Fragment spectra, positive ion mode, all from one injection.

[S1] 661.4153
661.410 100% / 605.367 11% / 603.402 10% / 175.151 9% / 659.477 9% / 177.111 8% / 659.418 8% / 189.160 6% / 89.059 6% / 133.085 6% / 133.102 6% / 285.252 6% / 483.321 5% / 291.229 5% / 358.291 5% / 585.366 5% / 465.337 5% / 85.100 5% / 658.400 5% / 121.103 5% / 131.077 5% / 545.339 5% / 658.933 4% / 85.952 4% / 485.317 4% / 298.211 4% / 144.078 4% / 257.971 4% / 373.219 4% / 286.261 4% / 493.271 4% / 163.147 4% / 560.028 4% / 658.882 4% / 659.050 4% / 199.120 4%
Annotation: The ion is C32H62NaO12+. A better scan would help confirm this. Eluted at 411 s.

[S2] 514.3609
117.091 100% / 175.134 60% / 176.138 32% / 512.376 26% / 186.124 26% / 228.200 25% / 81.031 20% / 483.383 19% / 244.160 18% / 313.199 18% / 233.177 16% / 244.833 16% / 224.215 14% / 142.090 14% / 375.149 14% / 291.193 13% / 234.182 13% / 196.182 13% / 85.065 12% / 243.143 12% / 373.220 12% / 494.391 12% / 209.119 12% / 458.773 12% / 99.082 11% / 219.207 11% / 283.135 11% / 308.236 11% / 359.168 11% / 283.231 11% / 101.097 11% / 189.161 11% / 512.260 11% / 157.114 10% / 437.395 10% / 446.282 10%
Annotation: By mass alone: 117.091 C6H13O2+, 85.065 C5H9O+. Eluted at 408 s.

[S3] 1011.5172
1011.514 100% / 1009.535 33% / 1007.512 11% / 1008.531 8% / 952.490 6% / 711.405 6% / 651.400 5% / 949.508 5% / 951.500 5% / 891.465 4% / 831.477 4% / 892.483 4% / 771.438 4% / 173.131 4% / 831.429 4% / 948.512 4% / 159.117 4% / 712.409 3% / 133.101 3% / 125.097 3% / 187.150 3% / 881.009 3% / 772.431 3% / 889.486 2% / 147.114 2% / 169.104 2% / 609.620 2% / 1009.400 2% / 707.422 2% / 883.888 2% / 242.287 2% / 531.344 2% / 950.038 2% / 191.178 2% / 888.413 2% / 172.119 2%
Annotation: Ion formula probably C49H80NaO20+. A better scan would help confirm this. Eluted at 410 s.

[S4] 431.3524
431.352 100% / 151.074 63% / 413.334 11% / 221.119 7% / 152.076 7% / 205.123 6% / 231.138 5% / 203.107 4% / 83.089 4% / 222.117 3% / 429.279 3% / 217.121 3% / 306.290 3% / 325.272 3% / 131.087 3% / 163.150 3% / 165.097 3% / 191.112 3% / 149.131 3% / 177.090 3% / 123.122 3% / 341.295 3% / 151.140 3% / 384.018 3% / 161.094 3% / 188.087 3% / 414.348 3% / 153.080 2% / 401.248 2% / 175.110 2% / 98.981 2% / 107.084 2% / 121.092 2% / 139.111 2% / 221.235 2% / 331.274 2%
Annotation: The ion is C28H47O3+. A better scan would help confirm this. Eluted at 405 s.
Peak assignments: 149.131 C11H17+ | 151.074 C9H11O2+ | 177.090 C11H13O2+ | 217.121 C14H17O2+ | 325.272 C20H37O3+ (C8H10 lost) | 431.352 C28H47O3+ precursor

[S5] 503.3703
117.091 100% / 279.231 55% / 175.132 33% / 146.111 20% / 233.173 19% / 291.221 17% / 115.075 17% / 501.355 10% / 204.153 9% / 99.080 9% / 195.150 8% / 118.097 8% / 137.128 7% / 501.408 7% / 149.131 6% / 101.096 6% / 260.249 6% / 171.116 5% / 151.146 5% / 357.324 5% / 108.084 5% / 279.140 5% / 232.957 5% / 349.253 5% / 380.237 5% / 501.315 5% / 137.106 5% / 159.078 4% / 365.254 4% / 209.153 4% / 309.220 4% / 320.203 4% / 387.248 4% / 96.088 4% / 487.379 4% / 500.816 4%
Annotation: Ion formula probably C31H51O5+. A better scan would help confirm this. Eluted at 407 s.
Peak assignments: 99.080 C6H11O+ | 101.096 C6H13O+ | 115.075 C6H11O2+ | 117.091 C6H13O2+ | 149.131 C11H17+ | 171.116 C13H15+ | 175.132 C9H19O3+ | 209.153 C13H21O2+ | 233.173 C12H25O4+ | 279.231 C18H31O2+

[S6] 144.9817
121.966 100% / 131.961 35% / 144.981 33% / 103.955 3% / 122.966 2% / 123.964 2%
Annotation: Reads as inorganic or metal-containing ion. Eluted at 403 s.

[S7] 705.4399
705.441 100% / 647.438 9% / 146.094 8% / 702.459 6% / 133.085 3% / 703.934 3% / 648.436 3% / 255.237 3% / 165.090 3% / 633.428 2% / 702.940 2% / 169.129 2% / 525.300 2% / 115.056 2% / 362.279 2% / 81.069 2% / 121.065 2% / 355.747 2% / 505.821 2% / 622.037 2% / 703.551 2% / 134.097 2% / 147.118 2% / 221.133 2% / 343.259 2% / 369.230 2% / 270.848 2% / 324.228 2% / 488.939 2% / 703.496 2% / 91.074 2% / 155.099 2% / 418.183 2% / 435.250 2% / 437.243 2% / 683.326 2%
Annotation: The ion is C34H66NaO13+. A better scan would help confirm this. Eluted at 411 s.

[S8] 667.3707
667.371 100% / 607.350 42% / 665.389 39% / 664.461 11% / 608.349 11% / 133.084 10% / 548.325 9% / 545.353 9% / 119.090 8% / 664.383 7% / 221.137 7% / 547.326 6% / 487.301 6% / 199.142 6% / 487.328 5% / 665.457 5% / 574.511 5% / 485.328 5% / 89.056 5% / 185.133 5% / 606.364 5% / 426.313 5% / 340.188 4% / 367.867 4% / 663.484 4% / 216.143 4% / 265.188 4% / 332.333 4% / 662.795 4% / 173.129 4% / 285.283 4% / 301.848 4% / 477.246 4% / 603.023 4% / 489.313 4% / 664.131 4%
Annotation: Neutral losses: C2H4O2 to 607.350. Eluted at 402 s.

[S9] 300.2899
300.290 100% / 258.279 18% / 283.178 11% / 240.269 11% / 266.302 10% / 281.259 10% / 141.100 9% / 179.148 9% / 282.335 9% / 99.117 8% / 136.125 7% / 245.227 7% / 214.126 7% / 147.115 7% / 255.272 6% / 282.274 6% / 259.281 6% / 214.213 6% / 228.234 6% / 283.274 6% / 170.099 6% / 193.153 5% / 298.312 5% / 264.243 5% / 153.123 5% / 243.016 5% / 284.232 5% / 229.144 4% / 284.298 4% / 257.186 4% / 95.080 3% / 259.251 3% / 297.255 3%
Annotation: The ion is C18H38NO2+. Eluted at 405 s.

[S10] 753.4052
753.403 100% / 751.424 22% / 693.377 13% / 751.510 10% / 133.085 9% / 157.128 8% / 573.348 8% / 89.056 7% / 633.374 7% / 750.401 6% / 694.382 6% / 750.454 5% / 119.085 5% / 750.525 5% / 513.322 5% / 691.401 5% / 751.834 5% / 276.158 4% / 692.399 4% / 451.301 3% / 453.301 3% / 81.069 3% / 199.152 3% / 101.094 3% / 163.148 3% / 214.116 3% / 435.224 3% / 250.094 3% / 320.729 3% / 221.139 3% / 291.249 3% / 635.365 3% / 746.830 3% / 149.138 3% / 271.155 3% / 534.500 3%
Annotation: By mass alone: 133.085 C6H13O3+, 119.085 C9H11+, 81.069 C6H9+. Often a marker: 133.085 (polyethylene glycol unit); isomers are possible. Eluted at 403 s.

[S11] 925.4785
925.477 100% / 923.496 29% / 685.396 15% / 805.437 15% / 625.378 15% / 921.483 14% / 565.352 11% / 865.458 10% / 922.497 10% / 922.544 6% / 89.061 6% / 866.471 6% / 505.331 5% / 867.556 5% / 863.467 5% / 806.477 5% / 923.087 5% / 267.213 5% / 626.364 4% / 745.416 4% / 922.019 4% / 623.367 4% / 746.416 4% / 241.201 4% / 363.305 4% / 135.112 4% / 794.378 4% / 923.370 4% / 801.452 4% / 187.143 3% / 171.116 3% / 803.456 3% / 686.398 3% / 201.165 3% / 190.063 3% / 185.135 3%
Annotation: Ion formula probably C45H74NaO18+. A better scan would help confirm this. Eluted at 407 s.

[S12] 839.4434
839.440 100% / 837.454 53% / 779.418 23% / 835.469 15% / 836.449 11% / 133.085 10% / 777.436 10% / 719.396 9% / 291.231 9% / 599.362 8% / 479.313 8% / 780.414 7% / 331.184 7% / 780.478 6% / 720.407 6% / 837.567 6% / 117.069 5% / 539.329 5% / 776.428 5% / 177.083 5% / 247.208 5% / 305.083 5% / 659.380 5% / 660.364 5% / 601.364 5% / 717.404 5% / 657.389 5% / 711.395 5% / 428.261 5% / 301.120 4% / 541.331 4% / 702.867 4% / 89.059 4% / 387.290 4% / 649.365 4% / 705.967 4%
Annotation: Ion formula probably C41H68NaO16+. A better scan would help confirm this. Eluted at 402 s.

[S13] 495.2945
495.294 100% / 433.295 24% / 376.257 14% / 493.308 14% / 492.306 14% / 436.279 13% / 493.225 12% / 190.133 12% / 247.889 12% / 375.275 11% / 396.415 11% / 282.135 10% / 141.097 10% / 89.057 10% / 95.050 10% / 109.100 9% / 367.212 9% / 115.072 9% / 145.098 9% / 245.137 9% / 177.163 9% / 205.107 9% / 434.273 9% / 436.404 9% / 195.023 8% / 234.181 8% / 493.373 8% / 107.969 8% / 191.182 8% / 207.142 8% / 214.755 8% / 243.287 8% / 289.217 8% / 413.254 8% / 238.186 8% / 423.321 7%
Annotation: Ion formula probably C25H44NaO8+. A better scan would help confirm this. Eluted at 403 s.

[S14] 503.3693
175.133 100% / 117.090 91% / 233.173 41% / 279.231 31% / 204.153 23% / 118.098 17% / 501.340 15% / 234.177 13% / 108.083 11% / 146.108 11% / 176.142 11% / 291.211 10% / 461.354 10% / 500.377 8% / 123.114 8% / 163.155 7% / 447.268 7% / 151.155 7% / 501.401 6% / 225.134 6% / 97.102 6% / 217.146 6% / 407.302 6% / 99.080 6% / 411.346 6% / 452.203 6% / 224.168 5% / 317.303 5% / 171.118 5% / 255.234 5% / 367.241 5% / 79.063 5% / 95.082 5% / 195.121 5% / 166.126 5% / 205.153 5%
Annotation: By mass alone: 163.155 C6H19N4O+, 118.098 C4H12N3O+, 97.102 C7H13+. Eluted at 407 s.

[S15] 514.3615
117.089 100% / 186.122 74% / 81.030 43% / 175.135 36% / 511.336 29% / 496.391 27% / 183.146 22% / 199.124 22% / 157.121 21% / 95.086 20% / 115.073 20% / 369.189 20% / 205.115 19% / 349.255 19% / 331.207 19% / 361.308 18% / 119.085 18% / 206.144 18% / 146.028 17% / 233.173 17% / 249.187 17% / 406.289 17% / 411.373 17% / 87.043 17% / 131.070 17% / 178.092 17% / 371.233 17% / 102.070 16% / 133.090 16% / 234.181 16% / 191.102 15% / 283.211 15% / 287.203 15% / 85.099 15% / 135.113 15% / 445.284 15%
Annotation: By mass alone: 131.070 C6H11O3+, 119.085 C9H11+, 95.086 C7H11+. Eluted at 407 s.

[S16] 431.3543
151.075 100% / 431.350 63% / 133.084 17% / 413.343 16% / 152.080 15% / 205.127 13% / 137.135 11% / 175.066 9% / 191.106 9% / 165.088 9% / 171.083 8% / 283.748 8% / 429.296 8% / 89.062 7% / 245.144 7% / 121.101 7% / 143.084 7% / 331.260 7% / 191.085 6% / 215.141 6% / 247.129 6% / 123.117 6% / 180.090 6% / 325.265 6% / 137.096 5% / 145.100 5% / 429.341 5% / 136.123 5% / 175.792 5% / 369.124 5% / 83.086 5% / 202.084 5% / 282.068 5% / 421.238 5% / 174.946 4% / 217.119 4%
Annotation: Neutral losses: H2O to 413.343. By mass alone: 151.075 C9H11O2+, 145.100 C11H13+, 137.096 C9H13O+, 123.117 C9H15+, 121.101 C9H13+. Ranked ion formulas (unconfirmed): C25H51O3S+, score 0.15. Eluted at 407 s.

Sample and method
Species: Homo sapiens
MS platform: maXis impact HD
Sample: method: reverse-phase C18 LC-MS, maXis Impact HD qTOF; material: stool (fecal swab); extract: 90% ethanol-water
Study: American Gut Phase 1 - Metabolomics
Accession: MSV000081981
